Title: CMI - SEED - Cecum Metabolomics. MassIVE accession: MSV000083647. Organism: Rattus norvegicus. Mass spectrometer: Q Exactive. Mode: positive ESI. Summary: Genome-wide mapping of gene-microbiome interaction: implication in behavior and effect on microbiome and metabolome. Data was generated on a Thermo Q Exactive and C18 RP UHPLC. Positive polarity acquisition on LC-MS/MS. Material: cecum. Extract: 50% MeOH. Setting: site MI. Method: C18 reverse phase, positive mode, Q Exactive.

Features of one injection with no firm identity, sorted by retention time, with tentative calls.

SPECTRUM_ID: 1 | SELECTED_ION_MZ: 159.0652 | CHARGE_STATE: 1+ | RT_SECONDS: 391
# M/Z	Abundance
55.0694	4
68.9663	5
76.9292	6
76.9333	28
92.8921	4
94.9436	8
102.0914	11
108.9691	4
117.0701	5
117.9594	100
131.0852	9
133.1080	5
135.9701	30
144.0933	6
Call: Reads as inorganic or metal-containing ion.

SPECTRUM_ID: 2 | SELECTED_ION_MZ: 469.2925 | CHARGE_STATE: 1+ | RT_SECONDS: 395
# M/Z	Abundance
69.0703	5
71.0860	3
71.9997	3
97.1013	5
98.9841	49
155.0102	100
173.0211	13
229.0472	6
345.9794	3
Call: A weak lead: LPG O-16:1, C22H45O8P, [M+H]+.
Fragment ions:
  229.0472 C6H14O7P+
  173.0211 C3H10O6P+
  155.0102 C3H8O5P+
  98.9841 H4O4P+
  97.1013 C7H13+
  69.0703 C5H9+

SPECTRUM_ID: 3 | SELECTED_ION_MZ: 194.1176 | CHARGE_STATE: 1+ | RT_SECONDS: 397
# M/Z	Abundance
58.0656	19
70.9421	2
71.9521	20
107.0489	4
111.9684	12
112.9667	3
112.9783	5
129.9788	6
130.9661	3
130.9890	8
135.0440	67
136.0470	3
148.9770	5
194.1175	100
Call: Ion C11H16NO2+, likely [M]+ of C11H16NO2; structure open.
Structure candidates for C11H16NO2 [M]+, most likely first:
  (4-carboxyphenyl)methyl-trimethylazanium, C[N+](C)(C)Cc1ccc(C(=O)O)cc1: 0.48
  (3-carboxyphenyl)methyl-trimethylazanium, C[N+](C)(C)Cc1cccc(C(=O)O)c1: 0.03
  other: 0.49
Fragment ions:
  194.1175 precursor
  135.0440 C8H7O2+ loss of C3H9N
  107.0489 C7H7O+ loss of C4H9NO
  58.0656 C3H8N+

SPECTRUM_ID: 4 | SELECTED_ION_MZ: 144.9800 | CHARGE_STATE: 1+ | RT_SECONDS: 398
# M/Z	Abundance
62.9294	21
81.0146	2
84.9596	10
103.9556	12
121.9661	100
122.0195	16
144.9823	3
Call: Reads as inorganic or metal-containing ion.

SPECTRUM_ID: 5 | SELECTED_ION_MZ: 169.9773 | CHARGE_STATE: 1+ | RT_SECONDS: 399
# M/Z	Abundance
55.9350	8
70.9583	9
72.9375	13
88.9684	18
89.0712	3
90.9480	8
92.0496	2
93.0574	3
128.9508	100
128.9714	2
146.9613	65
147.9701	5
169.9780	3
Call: Reads as inorganic or metal-containing ion.

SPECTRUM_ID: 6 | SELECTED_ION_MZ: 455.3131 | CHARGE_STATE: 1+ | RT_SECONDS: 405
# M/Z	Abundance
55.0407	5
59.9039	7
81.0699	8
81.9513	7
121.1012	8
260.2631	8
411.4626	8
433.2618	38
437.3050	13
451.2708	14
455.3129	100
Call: Ion formula C27H44NaO4+; adduct and structure open. Another ion of the same compound would help confirm this.

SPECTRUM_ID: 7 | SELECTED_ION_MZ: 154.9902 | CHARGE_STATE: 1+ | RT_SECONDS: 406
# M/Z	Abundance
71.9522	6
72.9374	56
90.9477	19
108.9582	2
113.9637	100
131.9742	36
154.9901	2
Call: Reads as inorganic or metal-containing ion.

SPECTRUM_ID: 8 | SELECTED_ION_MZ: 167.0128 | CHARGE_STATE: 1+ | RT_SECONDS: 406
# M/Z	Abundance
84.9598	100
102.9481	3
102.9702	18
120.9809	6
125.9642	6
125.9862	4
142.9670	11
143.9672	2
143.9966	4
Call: Reads as inorganic or metal-containing ion.
